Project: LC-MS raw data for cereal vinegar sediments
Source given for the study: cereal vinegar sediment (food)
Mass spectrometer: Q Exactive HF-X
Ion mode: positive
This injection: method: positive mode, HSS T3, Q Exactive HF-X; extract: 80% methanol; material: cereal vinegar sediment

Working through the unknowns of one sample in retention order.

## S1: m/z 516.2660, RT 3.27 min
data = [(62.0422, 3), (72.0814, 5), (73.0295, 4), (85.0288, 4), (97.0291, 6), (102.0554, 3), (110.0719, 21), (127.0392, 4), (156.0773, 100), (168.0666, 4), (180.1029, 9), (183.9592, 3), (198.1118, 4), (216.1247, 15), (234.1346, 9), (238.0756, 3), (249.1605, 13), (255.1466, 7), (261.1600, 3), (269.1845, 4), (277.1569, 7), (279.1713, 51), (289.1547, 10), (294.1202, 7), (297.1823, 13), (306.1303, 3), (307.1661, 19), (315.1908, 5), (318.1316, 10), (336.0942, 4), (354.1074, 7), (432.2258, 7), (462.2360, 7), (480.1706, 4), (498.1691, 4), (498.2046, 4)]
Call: Small ions: 156.0773 C6H10N3O2+, 110.0719 C5H8N3+, 97.0291 C5H5O2+. Often a marker: 110.0719 (histidine immonium); isomers are possible.

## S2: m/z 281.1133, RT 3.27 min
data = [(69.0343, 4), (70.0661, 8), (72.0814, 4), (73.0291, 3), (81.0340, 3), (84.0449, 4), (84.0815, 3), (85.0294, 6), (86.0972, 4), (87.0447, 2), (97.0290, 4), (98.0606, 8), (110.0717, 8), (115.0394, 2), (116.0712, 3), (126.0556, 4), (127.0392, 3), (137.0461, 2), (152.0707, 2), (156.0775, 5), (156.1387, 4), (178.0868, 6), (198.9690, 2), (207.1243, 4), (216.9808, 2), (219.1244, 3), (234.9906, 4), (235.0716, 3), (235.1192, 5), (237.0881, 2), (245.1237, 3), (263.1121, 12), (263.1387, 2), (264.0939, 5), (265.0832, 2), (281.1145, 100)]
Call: Tentative composition C13H17N2O5+. A better scan would help confirm this. Estimated probability 0.71.
Assigned peaks: 281.1145 precursor; 265.0832 C12H13N2O5+ loss of CH4; 237.0881 C11H13N2O4+ loss of C2H4O; 235.0716 C11H11N2O4+ loss of C2H6O; 178.0868 C10H12NO2+; 152.0707 C8H10NO2+; 127.0392 C6H7O3+; 126.0556 C6H8NO2+; 116.0712 C5H10NO2+; 115.0394 C5H7O3+; 98.0606 C5H8NO+; 97.0290 C5H5O2+; 87.0447 C4H7O2+; 86.0972 C5H12N+; 85.0294 C4H5O2+; 84.0815 C5H10N+; 84.0449 C4H6NO+; 81.0340 C5H5O+; 73.0291 C3H5O2+; 72.0814 C4H10N+; 70.0661 C4H8N+; 69.0343 C4H5O+

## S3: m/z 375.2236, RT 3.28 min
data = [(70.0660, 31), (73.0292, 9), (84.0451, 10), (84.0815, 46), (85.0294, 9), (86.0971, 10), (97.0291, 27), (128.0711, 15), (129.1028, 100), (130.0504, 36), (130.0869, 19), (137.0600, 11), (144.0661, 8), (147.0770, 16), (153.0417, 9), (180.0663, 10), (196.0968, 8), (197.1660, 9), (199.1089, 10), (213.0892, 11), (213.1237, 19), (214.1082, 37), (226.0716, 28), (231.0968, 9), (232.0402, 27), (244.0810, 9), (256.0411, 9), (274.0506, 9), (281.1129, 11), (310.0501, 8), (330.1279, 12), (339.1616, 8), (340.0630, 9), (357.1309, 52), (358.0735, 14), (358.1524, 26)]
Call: Tentative composition C16H31N4O6+. The call may need more than this one scan. Estimated probability 0.57.
Assigned peaks: 214.1082 C10H16NO4+; 213.1237 C10H17N2O3+; 199.1089 C9H15N2O3+; 197.1660 C11H21N2O+; 196.0968 C10H14NO3+; 180.0663 C9H10NO3+; 153.0417 C5H5N4O2+; 147.0770 C5H11N2O3+; 144.0661 C6H10NO3+; 137.0600 C8H9O2+; 130.0869 C6H12NO2+; 130.0504 C5H8NO3+; 129.1028 C6H13N2O+; 128.0711 C6H10NO2+; 97.0291 C5H5O2+; 86.0971 C5H12N+; 85.0294 C4H5O2+; 84.0815 C5H10N+; 84.0451 C4H6NO+; 73.0292 C3H5O2+; 70.0660 C4H8N+
